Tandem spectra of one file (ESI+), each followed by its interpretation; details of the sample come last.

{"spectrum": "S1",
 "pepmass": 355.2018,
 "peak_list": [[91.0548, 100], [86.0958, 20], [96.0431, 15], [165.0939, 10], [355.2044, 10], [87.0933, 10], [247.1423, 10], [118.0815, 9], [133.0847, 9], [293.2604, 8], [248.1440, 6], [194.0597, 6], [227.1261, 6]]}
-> Fragments with one fitting formula: 91.0548 C7H7+, 86.0958 C5H12N+. No formula scored well. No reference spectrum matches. tR 335 s.

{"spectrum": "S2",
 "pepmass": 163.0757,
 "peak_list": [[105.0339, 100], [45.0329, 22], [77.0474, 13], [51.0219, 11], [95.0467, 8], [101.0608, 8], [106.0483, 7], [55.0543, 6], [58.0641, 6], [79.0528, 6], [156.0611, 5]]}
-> Likely formula C10H10O2 ([M+H]+, ion C10H11O2+). (p = 0.85). tR 345 s.
Assigned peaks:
105.0339 C7H5O+ (loss of C3H6O)
55.0543 C4H7+ (loss of C6H4O2)
51.0219 C4H3+ (loss of C6H8O2)
45.0329 C2H5O+ (loss of C8H6O)
Ranked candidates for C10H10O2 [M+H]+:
Allyl benzoate, C=CCOC(=O)c1ccccc1 (49%)
Benzoylacetone, CC(=O)CC(=O)c1ccccc1 (7%)
1-ethyl-3-phenyl-2,4-dioxabicyclo[1.1.0]butane, CCC12OC1(c1ccccc1)O2 (4%)
not listed (40%)

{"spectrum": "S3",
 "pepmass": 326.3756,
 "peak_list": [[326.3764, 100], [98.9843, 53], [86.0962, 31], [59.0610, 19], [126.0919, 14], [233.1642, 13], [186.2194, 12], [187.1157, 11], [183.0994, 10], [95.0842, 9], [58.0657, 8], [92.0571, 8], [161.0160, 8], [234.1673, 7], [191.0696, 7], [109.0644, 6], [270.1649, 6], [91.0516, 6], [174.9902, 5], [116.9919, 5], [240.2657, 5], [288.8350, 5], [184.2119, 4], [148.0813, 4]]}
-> Tentative composition C22H48N+. This scan alone may not settle the call. tR 386 s.

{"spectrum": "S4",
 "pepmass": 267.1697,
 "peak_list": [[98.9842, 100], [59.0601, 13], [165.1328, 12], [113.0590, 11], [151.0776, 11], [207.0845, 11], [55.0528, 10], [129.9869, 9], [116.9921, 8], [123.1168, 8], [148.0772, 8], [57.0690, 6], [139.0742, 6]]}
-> Tentatively Tributyl phosphate, CCCCOP(=O)(OCCCC)OCCCC (C12H27O4P, [M+H]+). Class: Organic phosphoric acids and derivatives. This scan alone may not settle the call. (p = 0.57). tR 387 s.
Assigned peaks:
123.1168 C9H15+ (loss of C3H13O4P)
98.9842 H4O4P+ (loss of C12H24)
57.0690 C4H9+
Ranked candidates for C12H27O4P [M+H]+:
Tributyl phosphate, CCCCOP(=O)(OCCCC)OCCCC (57%)
Triisobutyl phosphate, CC(C)COP(=O)(OCC(C)C)OCC(C)C (5%)
not listed (38%)

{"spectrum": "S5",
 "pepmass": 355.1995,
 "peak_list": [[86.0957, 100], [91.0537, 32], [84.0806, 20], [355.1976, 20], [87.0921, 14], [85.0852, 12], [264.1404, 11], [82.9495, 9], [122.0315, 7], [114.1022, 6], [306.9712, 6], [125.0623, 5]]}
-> Tentative composition C21H27N2O3+. This scan alone may not settle the call. (p = 0.88). tR 397 s.
Assigned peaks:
355.1976 C21H27N2O3+ precursor
91.0537 C7H7+
87.0921 C4H11N2+
86.0957 C5H12N+
84.0806 C5H10N+

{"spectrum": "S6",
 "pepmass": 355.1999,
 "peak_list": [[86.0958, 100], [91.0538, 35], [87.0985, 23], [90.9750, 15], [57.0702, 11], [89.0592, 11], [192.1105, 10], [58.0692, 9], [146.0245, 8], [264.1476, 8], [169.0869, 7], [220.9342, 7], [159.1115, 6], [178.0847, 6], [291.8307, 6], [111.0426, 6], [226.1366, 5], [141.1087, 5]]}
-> Tentative composition C21H27N2O3+. This scan alone may not settle the call. (p = 0.84). tR 431 s.
Assigned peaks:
178.0847 C10H12NO2+ (loss of C11H15NO)
169.0869 C9H13O3+ (loss of C12H14N2)
159.1115 C7H15N2O2+ (loss of C14H12O)
91.0538 C7H7+
86.0958 C5H12N+
57.0702 C4H9+

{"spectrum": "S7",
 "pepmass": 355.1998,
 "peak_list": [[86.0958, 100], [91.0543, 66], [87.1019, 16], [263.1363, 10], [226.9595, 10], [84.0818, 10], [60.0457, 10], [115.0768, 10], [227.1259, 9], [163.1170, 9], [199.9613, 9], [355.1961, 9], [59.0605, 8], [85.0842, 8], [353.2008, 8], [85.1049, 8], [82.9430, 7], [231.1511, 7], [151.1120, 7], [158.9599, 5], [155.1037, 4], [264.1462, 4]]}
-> Tentative composition C21H27N2O3+. This scan alone may not settle the call. (p = 0.69). tR 469 s.
Assigned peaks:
151.1120 C10H15O+
91.0543 C7H7+
86.0958 C5H12N+
84.0818 C5H10N+
59.0605 C2H7N2+

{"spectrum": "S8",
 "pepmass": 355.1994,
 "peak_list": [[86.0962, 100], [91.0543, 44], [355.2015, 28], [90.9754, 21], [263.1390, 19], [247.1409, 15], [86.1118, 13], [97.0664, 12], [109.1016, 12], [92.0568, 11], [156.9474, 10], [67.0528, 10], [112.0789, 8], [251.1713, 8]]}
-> Tentative composition C21H27N2O3+. This scan alone may not settle the call. (p = 0.70). tR 534 s.
Assigned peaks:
355.2015 C21H27N2O3+ precursor
263.1390 C14H19N2O3+ (loss of C7H8)
109.1016 C8H13+
91.0543 C7H7+
86.0962 C5H12N+

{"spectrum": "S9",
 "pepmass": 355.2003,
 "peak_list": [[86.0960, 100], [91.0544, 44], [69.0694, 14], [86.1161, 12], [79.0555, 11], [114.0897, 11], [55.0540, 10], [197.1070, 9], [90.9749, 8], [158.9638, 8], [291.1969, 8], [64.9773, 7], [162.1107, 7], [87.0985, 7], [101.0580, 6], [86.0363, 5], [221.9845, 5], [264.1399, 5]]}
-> Tentative composition C21H27N2O3+. (p = 0.86). tR 573 s.
Assigned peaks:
264.1399 C18H18NO+ (loss of C3H9NO2)
197.1070 C13H13N2+ (loss of C8H14O3)
91.0544 C7H7+
86.0960 C5H12N+
69.0694 C5H9+
55.0540 C4H7+

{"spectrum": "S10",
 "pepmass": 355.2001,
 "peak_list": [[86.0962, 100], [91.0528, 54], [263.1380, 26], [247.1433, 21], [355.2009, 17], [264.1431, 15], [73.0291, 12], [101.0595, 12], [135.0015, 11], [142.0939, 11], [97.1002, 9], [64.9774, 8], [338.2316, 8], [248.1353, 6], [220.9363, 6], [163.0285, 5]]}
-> Tentative composition C21H27N2O3+. This scan alone may not settle the call. (p = 0.80). tR 598 s.
Assigned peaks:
355.2009 C21H27N2O3+ precursor
263.1380 C14H19N2O3+ (loss of C7H8)
247.1433 C14H19N2O2+ (loss of C7H8O)
101.0595 C5H9O2+
97.1002 C7H13+
86.0962 C5H12N+
73.0291 C3H5O2+

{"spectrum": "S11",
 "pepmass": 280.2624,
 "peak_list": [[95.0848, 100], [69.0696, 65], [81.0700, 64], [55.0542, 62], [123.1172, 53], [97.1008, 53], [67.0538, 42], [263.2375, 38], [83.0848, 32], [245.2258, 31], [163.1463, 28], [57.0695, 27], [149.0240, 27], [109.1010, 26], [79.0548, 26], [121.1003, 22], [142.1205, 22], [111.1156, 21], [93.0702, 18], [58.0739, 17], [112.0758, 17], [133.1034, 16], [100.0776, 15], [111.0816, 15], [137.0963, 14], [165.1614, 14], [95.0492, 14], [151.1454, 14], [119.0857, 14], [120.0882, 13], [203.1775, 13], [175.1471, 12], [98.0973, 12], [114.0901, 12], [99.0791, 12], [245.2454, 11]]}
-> A weak lead: FA 18:2 amide, C18H33NO, [M+H]+. (p = 0.63). tR 626 s.
Assigned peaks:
263.2375 C18H31O+ (loss of NH3)
245.2258 C18H29+ (loss of H2O + NH3)
137.0963 C9H13O+ (loss of C9H21N)
123.1172 C9H15+ (loss of C9H19NO)
121.1003 C9H13+ (loss of C9H21NO)
119.0857 C9H11+ (loss of C9H23NO)
114.0901 C6H12NO+ (loss of C12H22)
112.0758 C6H10NO+ (loss of C12H24)
111.1156 C8H15+ (loss of C10H19NO)
109.1010 C8H13+ (loss of C10H21NO)
99.0791 C6H11O+ (loss of C12H23N)
98.0973 C6H12N+ (loss of C12H22O)
97.1008 C7H13+ (loss of C11H21NO)
95.0848 C7H11+ (loss of C11H23NO)
95.0492 C6H7O+ (loss of C12H27N)
93.0702 C7H9+ (loss of C11H25NO)
83.0848 C6H11+ (loss of C12H23NO)
81.0700 C6H9+ (loss of C12H25NO)
79.0548 C6H7+
69.0696 C5H9+
67.0538 C5H7+
57.0695 C4H9+
55.0542 C4H7+

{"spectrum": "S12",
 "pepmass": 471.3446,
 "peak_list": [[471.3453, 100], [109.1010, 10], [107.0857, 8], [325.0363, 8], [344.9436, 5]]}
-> Tentative composition C30H47O4+. (p = 0.89). tR 632 s.
Assigned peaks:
471.3453 C30H47O4+ precursor
109.1010 C8H13+
107.0857 C8H11+
Ranked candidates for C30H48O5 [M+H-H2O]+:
Panaxadione, CC(C)(O)C1CCC(C)(C2CCC3(C)C2C(=O)CC2C4(C)CCC(=O)C(C)(C)C4C(O)CC23C)O1 (14%)
not listed (86%)

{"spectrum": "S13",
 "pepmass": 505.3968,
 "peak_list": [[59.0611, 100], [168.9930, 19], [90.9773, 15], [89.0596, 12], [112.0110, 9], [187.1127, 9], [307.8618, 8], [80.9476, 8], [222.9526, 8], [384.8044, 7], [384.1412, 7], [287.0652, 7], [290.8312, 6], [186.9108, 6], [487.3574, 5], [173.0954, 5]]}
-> Fragments with one fitting formula: 89.0596 C4H9O2+, 59.0611 C2H7N2+. No formula scored well. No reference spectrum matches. tR 677 s.

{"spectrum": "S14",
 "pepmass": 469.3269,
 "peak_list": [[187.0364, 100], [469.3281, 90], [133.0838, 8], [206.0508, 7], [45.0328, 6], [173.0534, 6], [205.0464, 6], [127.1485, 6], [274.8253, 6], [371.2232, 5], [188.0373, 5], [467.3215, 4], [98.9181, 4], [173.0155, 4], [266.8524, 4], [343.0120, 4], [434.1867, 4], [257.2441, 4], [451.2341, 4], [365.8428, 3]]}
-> Tentative composition C28H46NaO4+. Another ion of the same compound would help confirm this. (p = 0.89). tR 680 s.
Assigned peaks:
205.0464 C9H10NaO4+
187.0364 C9H8NaO3+
127.1485 C9H19+
45.0328 C2H5O+

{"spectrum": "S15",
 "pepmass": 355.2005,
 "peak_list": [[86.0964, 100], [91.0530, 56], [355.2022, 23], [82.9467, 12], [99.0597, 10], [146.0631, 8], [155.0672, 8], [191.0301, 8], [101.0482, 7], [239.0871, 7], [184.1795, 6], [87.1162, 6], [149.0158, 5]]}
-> Tentative composition C21H27N2O3+. (p = 0.86). tR 682 s.
Assigned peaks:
355.2022 C21H27N2O3+ precursor
91.0530 C7H7+
87.1162 C6H15+
86.0964 C5H12N+

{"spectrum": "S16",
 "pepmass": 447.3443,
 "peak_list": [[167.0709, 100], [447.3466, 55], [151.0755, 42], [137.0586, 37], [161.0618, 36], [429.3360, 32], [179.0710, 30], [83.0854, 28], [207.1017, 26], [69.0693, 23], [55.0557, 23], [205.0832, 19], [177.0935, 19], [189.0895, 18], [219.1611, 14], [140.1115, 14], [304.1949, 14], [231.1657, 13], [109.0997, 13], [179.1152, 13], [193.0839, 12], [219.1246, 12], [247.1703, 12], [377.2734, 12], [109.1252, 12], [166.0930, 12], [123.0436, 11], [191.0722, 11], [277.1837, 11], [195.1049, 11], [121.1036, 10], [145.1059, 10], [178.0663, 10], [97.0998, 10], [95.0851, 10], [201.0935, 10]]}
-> Tentative composition C28H47O4+. (p = 0.80). tR 697 s.
Assigned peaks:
447.3466 C28H47O4+ precursor
429.3360 C28H45O3+ (loss of H2O)
247.1703 C16H23O2+
207.1017 C12H15O3+
189.0895 C12H13O2+
179.0710 C10H11O3+
167.0709 C9H11O3+
151.0755 C9H11O2+
137.0586 C8H9O2+
123.0436 C7H7O2+
97.0998 C7H13+
95.0851 C7H11+
83.0854 C6H11+
69.0693 C5H9+

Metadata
Organism: Nepenthes x ventrata
Instrument: Bruker Daltonics maXis series
Material: leaf blade
Extract: non-polar (MTBE)
Time: 72 h
Method: diluted 1:10 injection, positive mode
Treatment: fed Drosophila melanogaster
Dataset: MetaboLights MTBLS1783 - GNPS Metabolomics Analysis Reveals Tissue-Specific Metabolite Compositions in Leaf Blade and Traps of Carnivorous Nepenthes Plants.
Keywords: GNPS Metabolomics MetaboLights
